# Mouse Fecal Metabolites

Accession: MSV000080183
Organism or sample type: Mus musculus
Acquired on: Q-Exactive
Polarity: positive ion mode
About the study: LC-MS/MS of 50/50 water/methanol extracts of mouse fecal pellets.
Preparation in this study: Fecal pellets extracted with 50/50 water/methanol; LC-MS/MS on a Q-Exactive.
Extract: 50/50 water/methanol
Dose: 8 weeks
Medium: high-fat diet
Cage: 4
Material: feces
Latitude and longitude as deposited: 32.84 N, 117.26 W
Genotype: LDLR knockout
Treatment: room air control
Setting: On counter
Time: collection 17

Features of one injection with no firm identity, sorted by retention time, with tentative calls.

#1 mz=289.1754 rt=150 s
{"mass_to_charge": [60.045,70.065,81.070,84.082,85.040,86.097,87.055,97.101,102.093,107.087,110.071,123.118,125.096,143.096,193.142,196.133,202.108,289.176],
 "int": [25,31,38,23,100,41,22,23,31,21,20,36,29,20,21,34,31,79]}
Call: Losses from the precursor: C8H13NO5 to 86.097. Low-mass fragments fit 102.093 C5H12NO+, 97.101 C7H13+, 87.055 C3H7N2O+, 86.097 C5H12N+, 85.040 C3H5N2O+, 84.082 C5H10N+, 81.070 C6H9+, 70.065 C4H8N+, 60.045 C2H6NO+. Formula candidates: C13H25N2O5+ 0.18. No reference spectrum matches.

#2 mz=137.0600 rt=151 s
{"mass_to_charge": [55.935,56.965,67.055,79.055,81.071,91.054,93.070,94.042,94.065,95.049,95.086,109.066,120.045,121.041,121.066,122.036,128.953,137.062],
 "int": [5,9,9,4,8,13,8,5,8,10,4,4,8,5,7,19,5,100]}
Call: Losses from the precursor: CO to 109.066, C2H2O to 95.049, CO2 to 93.070, CH2O2 to 91.054. Formula candidates: C8H9O2+ 0.91. Under C8H9O2+: assigned ions: 109.066 C7H9O+, 95.049 C6H7O+, 93.070 C7H9+, 91.054 C7H7+, 81.071 C6H9+, 79.055 C6H7+, 67.055 C5H7+. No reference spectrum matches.

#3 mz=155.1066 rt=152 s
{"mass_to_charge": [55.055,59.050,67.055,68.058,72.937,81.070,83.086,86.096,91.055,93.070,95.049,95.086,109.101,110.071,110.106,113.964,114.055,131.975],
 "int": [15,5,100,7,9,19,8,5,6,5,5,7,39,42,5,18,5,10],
 "ann": ["C4H7+ (loss of C5H8O2)","C3H7O+ (loss of C6H8O)","C5H7+ (loss of C4H8O2)","","","C6H9+ (loss of C3H6O2)","C6H11+ (loss of C3H4O2)","","C7H7+ (loss of C2H8O2)","C7H9+ (loss of C2H6O2)","C6H7O+ (loss of C3H8O)","C7H11+ (loss of C2H4O2)","C8H13+ (loss of CH2O2)","","","","",""]}
Call: C9H15O2+; most likely C9H14O2 as [M+H]+. No structure assigned.

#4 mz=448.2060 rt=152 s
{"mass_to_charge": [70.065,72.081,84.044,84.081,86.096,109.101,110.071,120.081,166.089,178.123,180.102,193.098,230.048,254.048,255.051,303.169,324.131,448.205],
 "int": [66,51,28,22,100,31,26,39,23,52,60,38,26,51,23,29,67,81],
 "ann": ["C4H8N+","C4H10N+","C4H6NO+","C5H10N+","C5H12N+","C8H13+","C5H8N3+","C8H10N+","","C11H16NO+","C10H14NO2+","","","","","","","precursor"]}
Call: Best ion formula, uncertain: C20H31N3NaO7+. Another ion of the same compound would help confirm this.

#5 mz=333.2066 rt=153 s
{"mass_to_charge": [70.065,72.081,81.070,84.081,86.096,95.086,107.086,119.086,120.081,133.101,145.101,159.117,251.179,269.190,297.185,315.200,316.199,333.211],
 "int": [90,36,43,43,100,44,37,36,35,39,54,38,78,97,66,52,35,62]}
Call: Losses from the precursor: 2 H2O to 297.185, CH2O2 + H2O to 269.190. Low-mass fragments fit 159.117 C12H15+, 145.101 C11H13+, 133.101 C10H13+, 120.081 C8H10N+, 119.086 C9H11+, 107.086 C8H11+, 95.086 C7H11+, 86.096 C5H12N+, 84.081 C5H10N+, 81.070 C6H9+, 72.081 C4H10N+, 70.065 C4H8N+. Formula candidates: C21H25N4+ 0.14. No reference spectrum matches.

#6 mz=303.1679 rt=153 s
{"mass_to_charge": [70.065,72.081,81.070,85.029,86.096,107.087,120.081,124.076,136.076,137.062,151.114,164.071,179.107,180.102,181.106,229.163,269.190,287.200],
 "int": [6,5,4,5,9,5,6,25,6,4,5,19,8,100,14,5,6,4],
 "ann": ["C4H8N+","C4H10N+","C6H9+","C4H5O2+","C5H12N+","","C8H10N+ (loss of C9H13NO3)","C7H10NO+ (loss of C10H13NO2)","C8H10NO+ (loss of C9H13NO2)","","","C9H10NO2+ (loss of C8H13NO)","C11H15O2+ (loss of C6H8N2O)","C10H14NO2+ (loss of C7H9NO)","","","",""]}
Call: Best ion formula, uncertain: C17H23N2O3+.

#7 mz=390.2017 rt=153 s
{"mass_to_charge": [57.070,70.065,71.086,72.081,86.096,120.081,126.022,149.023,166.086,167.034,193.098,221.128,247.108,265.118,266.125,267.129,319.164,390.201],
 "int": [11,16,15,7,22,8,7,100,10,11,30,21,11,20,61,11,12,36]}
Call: Formula candidates: C20H28N3O5+ 0.68. Top candidate: [M+H]+ of C20H27N3O5. Under C20H28N3O5+: main product ions: 319.164 C17H23N2O4+, 265.118 C13H17N2O4+, 247.108 C13H15N2O3+, 221.128 C12H17N2O2+, 193.098 C10H13N2O2+, 167.034 C8H7O4+, 166.086 C9H12NO2+, 149.023 C8H5O3+, 120.081 C8H10N+, 86.096 C5H12N+, 72.081 C4H10N+, 71.086 C5H11+, 70.065 C4H8N+, 57.070 C4H9+. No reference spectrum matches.

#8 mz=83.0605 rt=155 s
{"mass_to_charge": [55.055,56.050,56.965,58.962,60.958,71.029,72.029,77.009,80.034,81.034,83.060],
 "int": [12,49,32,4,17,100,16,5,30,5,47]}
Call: Composition C4H7N2+; not identified further. A better scan would help confirm this. Much of the strong signal is not assigned to this ion.

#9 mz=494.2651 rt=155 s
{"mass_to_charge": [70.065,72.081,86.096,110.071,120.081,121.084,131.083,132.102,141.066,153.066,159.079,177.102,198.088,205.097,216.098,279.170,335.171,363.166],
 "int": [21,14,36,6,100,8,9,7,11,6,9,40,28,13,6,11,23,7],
 "ann": ["C4H8N+","C4H10N+","C5H12N+","C5H8N3+","C8H10N+","","","C6H14NO2+","C6H9N2O2+","C7H9N2O2+","","C10H13N2O+","C8H12N3O3+","C11H13N2O2+","C8H14N3O4+","C15H23N2O3+","C16H23N4O4+ (loss of C7H13NO3)","C17H23N4O5+ (loss of C6H13NO2)"]}
Call: Best ion formula, uncertain: C23H36N5O7+.

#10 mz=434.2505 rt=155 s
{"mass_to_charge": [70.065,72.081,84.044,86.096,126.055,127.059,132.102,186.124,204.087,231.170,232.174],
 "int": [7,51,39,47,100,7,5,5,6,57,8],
 "ann": ["C4H8N+","C4H10N+","C4H6NO+","C5H12N+","C6H8NO2+","","C6H14NO2+","C8H16N3O2+","C8H14NO5+","C11H23N2O3+",""]}
Call: C19H36N3O8+; most likely C19H35N3O8 as [M+H]+. No structure assigned.

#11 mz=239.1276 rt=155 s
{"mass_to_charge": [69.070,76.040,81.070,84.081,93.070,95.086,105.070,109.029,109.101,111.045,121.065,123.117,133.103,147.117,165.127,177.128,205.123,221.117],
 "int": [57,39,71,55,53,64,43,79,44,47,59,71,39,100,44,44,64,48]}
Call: Losses from the precursor: H2O to 221.117, C2H2O3 to 165.127, C6H10O4 to 93.070. Low-mass fragments fit 147.117 C11H15+, 123.117 C9H15+, 109.101 C8H13+, 105.070 C8H9+, 95.086 C7H11+, 93.070 C7H9+, 84.081 C5H10N+, 81.070 C6H9+, 76.040 C2H6NO2+, 69.070 C5H9+. No formula scored well. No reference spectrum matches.

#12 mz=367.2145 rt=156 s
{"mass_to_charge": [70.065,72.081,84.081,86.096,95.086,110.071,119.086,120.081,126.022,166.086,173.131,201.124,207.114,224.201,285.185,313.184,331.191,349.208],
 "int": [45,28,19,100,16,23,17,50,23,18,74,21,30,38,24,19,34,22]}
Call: Losses from the precursor: 3 H2O to 313.184. Low-mass fragments fit 120.081 C8H10N+, 119.086 C9H11+, 95.086 C7H11+, 86.096 C5H12N+, 84.081 C5H10N+, 72.081 C4H10N+, 70.065 C4H8N+. No formula scored well. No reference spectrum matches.

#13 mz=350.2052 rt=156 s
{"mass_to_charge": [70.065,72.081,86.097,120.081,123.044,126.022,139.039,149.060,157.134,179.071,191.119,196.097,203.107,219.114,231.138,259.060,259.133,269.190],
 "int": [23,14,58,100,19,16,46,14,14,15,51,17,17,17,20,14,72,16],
 "ann": ["C4H8N+","C4H10N+","C5H12N+","C8H10N+","C7H7O2+","","C7H7O3+","C9H9O2+","C8H17N2O+ (loss of C10H11NO3)","C10H11O3+ (loss of C8H17N3O)","C11H15N2O+ (loss of C7H13NO3)","C10H14NO3+ (loss of C8H14N2O)","C13H15O2+ (loss of C5H13N3O2)","C12H15N2O2+ (loss of C6H13NO2)","C15H19O2+ (loss of C3H9N3O2)","","C16H19O3+ (loss of C2H9N3O)","C17H23N3+•"]}
Call: C18H28N3O4+; most likely C18H27N3O4 as [M+H]+. No structure assigned. A better scan would help confirm this.
Chance of each structure for C18H27N3O4 [M+H]+: Ala-Ile-Phe, CCC(C)C(NC(=O)C(C)N)C(=O)NC(Cc1ccccc1)C(=O)O, p=7%; Leu-Ala-Phe, CC(C)CC(N)C(=O)NC(C)C(=O)NC(Cc1ccccc1)C(=O)O, p=4%; not listed, p=89%

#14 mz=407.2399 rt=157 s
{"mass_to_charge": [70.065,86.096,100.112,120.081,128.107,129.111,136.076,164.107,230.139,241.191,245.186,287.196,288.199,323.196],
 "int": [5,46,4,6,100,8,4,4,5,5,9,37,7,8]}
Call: Low-mass fragments fit 120.081 C8H10N+, 86.096 C5H12N+. Formula candidates: C18H35N2O8+ 0.13. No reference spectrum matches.

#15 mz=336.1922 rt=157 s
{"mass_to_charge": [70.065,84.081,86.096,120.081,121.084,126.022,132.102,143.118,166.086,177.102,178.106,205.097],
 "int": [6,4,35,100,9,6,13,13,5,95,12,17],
 "ann": ["C4H8N+","C5H10N+","C5H12N+","C8H10N+","","","C6H14NO2+","C7H15N2O+ (loss of C10H11NO3)","C9H12NO2+ (loss of C8H14N2O2)","C10H13N2O+ (loss of C7H13NO3)","","C11H13N2O2+ (loss of C6H13NO2)"]}
Call: Tentatively Gly-Leu-Phe, CC(C)CC(NC(=O)CN)C(=O)NC(Cc1ccccc1)C(=O)O or a related isomer (C17H25N3O4, [M+H]+).
Chance of each structure for C17H25N3O4 [M+H]+: Gly-Leu-Phe, CC(C)CC(NC(=O)CN)C(=O)NC(Cc1ccccc1)C(=O)O, p=29%; Gly-Phe-Leu, CC(C)CC(NC(=O)C(Cc1ccccc1)NC(=O)CN)C(=O)O, p=5%; Gly-Phe-Ile, CCC(C)C(NC(=O)C(Cc1ccccc1)NC(=O)CN)C(=O)O, p=5%; Gly-Ile-Phe, CCC(C)C(NC(=O)CN)C(=O)NC(Cc1ccccc1)C(=O)O, p=5%; not listed, p=56%

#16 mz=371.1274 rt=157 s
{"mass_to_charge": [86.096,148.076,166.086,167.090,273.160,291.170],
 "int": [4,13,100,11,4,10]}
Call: Formula candidates: C16H23N2O6S+ 0.36. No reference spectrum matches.

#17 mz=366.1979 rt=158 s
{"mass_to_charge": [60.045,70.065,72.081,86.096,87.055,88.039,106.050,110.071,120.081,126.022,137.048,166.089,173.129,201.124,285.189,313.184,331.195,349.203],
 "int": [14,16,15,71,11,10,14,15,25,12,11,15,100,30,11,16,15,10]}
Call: Low-mass fragments fit 120.081 C8H10N+, 106.050 C3H8NO3+, 88.039 C3H6NO2+, 87.055 C3H7N2O+, 86.096 C5H12N+, 72.081 C4H10N+, 70.065 C4H8N+, 60.045 C2H6NO+. No formula scored well. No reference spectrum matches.

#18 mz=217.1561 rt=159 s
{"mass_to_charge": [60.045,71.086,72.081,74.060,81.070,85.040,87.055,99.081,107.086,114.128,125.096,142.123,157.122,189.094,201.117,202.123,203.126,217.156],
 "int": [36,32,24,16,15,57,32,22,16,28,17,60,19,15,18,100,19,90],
 "ann": ["C2H6NO+ (loss of C8H15NO2)","C5H11+ (loss of C5H10N2O3)","C4H10N+ (loss of C6H11NO3)","C3H8NO+ (loss of C7H13NO2)","C6H9+ (loss of C4H12N2O3)","C3H5N2O+ (loss of C7H16O2)","C3H7N2O+ (loss of C7H14O2)","C6H11O+ (loss of C4H10N2O2)","C8H11+ (loss of C2H10N2O3)","C7H16N+ (loss of C3H5NO3)","C8H13O+ (loss of C2H8N2O2)","C8H16NO+ (loss of C2H5NO2)","C9H17O2+ (loss of CH4N2O)","","","","","precursor"]}
Call: C10H21N2O3+; most likely C10H20N2O3 as [M+H]+. No structure assigned. A better scan would help confirm this.

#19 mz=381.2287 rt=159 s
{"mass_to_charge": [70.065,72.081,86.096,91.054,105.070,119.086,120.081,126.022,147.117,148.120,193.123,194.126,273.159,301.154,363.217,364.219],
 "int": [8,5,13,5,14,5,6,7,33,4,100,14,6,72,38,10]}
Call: Losses from the precursor: H2O to 363.217. Low-mass fragments fit 147.117 C11H15+, 120.081 C8H10N+, 119.086 C9H11+, 105.070 C8H9+, 91.054 C7H7+, 86.096 C5H12N+, 70.065 C4H8N+. No formula scored well. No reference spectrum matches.

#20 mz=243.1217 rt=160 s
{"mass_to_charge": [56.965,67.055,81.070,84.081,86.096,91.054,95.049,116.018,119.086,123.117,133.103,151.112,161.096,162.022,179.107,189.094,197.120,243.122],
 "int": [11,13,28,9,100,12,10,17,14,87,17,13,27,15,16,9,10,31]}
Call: Losses from the precursor: CH2O2 + H2O to 179.107, C6H10O5 to 81.070. Low-mass fragments fit 123.117 C9H15+, 119.086 C9H11+, 91.054 C7H7+, 86.096 C5H12N+, 84.081 C5H10N+, 81.070 C6H9+, 67.055 C5H7+. No formula scored well. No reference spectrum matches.

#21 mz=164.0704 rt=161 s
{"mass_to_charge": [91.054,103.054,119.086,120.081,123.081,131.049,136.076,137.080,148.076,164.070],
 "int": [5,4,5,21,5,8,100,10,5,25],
 "ann": ["C7H7+ (loss of C2H3NO2)","C8H7+ (loss of CH3NO2)","","C8H10N+ (loss of CO2)","","","C8H10NO+ (loss of CO)","","","precursor"]}
Call: Tentatively Tyrosine, NC(Cc1ccc(O)cc1)C(=O)O or a related isomer (C9H11NO3, [M+H-H2O]+).
Chance of each structure for C9H11NO3 [M+H-H2O]+: Tyrosine, NC(Cc1ccc(O)cc1)C(=O)O, p=7%; 3-Hydroxyphenylalanine, NC(Cc1cccc(O)c1)C(=O)O, p=3%; not listed, p=90%

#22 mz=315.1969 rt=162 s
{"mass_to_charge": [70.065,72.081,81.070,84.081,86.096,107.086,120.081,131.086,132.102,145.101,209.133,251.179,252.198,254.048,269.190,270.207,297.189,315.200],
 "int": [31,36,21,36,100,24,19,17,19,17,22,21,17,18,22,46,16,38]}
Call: Low-mass fragments fit 145.101 C11H13+, 131.086 C10H11+, 120.081 C8H10N+, 107.086 C8H11+, 86.096 C5H12N+, 84.081 C5H10N+, 81.070 C6H9+, 72.081 C4H10N+, 70.065 C4H8N+. No formula scored well. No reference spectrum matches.

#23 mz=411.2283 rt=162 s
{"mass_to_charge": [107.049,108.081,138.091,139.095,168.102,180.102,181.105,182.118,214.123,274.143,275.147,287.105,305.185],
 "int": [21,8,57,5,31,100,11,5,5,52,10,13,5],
 "ann": ["C7H7O+","C7H10N+","C8H12NO+","","C9H14NO2+","C10H14NO2+","","C10H16NO2+","C14H16NO+ (loss of C10H15NO3)","C16H20NO3+ (loss of C8H11NO)","","","C17H25N2O3+ (loss of C7H6O)"]}
Call: C24H31N2O4+; most likely C24H30N2O4 as [M+H]+. No structure assigned.

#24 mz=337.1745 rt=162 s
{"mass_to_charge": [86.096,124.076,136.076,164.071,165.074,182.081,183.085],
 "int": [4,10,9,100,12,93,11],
 "ann": ["C5H12N+","C7H10NO+","C8H10NO+","C9H10NO2+ (loss of C8H15NO3)","","C9H12NO3+ (loss of C8H13NO2)",""]}
Call: C17H25N2O5+; most likely C17H24N2O5 as [M+H]+. No structure assigned. A better scan would help confirm this.

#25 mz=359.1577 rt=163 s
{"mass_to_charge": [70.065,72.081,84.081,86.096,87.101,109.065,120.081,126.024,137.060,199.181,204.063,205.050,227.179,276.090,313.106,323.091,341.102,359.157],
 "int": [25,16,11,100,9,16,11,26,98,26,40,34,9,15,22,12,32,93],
 "ann": ["C4H8N+","C4H10N+","C5H10N+","C5H12N+","","C7H9O+","C8H10N+","","C8H9O2+","","C9H11NNaO3+ (loss of C8H13NO2)","C11H9O4+ (loss of C6H15N2NaO)","","","C16H18NaO5+ (loss of CH6N2)","","","precursor"]}
Call: C17H24N2NaO5+; most likely C17H24N2O5 as [M+Na]+. No structure assigned. A better scan would help confirm this.
